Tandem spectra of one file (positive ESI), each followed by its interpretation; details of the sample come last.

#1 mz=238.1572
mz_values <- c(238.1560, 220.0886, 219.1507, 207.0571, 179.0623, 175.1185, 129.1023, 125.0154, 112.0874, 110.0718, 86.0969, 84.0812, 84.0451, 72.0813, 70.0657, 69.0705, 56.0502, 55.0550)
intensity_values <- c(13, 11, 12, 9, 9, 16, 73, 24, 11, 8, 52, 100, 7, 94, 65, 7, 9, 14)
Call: Fragments with one fitting formula: 86.0969 C5H12N+, 84.0812 C5H10N+, 84.0451 C4H6NO+, 72.0813 C4H10N+, 70.0657 C4H8N+, 69.0705 C5H9+, 56.0502 C3H6N+, 55.0550 C4H7+. No confident formula. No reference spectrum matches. Elutes at 2.0 min.

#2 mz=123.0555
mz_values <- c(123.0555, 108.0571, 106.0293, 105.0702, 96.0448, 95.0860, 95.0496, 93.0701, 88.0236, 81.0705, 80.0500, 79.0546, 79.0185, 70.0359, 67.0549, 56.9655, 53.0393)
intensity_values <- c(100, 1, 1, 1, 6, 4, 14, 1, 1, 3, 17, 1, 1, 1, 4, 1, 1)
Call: [M+H]+ of C6H6N2O; best candidate, uncertain: Nicotinamide, NC(=O)c1cccnc1. Likely class: Pyridines and derivatives. Elutes at 2.5 min.
Peaks:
123.0555 precursor
106.0293 C6H4NO+
96.0448 C5H6NO+
80.0500 C5H6N+
79.0185 C5H3O+
67.0549 C5H7+
53.0393 C4H5+
Chance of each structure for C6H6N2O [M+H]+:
Nicotinamide, NC(=O)c1cccnc1, p=0.61
not listed, p=0.39

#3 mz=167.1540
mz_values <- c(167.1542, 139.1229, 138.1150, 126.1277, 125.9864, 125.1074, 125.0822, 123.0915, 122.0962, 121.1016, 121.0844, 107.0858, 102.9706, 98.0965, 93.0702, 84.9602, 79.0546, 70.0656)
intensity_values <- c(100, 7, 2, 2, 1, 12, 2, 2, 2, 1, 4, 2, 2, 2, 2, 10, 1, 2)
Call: Composition C10H19N2+; not identified further. This scan alone may not settle the call. Elutes at 3.3 min.
Peaks:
167.1542 precursor
139.1229 C8H15N2+
126.1277 C8H16N+
125.1074 C7H13N2+
123.0915 C7H11N2+
122.0962 C8H12N+
121.1016 C9H13+
107.0858 C8H11+
98.0965 C6H12N+
93.0702 C7H9+
79.0546 C6H7+
70.0656 C4H8N+

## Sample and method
Instrument: Q Exactive Plus
Preparation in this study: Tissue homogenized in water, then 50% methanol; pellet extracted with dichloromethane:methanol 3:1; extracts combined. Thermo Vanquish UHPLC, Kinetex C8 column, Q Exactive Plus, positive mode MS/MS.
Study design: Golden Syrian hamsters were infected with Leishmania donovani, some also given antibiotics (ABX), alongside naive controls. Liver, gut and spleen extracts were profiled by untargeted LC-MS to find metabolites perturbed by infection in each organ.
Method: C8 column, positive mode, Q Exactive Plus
Run type: pooled QC
Dataset: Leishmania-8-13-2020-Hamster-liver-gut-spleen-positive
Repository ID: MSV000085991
